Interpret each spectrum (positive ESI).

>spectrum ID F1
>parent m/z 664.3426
285.183 100
334.141 91
331.191 72
286.190 27
267.172 27
332.194 22
337.235 19 "C20H33O4+"
335.220 17 "C20H31O4+"
335.147 17
303.201 13
-> Tentative composition C31H55NO12P+. This spectrum alone may not be enough to confirm it. Elutes at 377 s.

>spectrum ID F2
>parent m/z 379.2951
113.058 100 "C6H9O2+"
95.048 46 "C6H7O+"
121.100 14 "C9H13+"
135.116 14 "C10H15+"
131.084 13 "C10H11+"
105.069 10 "C8H9+"
95.084 10 "C7H11+"
93.069 10 "C7H9+"
133.101 10 "C10H13+"
145.100 9 "C11H13+"
-> Tentative composition C22H39N2O3+. This spectrum alone may not be enough to confirm it. Elutes at 626 s.

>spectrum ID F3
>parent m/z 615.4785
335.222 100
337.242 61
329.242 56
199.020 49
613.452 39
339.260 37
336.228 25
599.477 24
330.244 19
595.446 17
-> Tentative composition C39H65O5+. The selected precursor is its M+2 isotope peak. Elutes at 789 s.

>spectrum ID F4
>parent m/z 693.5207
321.239 100
395.262 91 "C19H39O8+"
357.279 87
191.090 66 "C8H15O5+"
357.205 63
552.533 61
190.903 59
136.117 53
335.216 53 "C18H32NaO4+"
159.098 53
-> Tentative composition C39H74NaO8+. Another ion of the same compound would help confirm this. Elutes at 884 s.

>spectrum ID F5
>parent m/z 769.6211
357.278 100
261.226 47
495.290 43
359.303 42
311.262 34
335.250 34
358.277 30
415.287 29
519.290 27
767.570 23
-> Tentative composition C48H82NO6+. The selected precursor is its M+1 isotope peak. Elutes at 912 s.

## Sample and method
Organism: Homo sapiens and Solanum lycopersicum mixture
MS platform: maXis
Study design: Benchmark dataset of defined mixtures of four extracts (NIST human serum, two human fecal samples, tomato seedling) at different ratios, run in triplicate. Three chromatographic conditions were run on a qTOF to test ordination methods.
Run details: serum percent: 20; extract: 70/30 methanol/water, SPE Oasis HLB; material: mixture of human serum (NIST SRM 1950), human fecal extracts and tomato seedling extract
Data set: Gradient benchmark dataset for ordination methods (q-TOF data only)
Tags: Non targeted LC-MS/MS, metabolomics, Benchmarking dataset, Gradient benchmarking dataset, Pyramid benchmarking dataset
